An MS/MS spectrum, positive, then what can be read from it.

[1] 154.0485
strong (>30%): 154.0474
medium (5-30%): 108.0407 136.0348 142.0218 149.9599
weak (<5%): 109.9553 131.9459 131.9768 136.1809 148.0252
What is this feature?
Tentative composition C7H8NO3+. A better scan would help confirm this. Retention 0.7 min.

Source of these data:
Organism: Homo sapiens
Acquired on: maXis impact HD
Run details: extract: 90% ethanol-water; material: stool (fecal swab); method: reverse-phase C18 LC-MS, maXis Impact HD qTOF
Data set: American Gut Phase 1 - Metabolomics
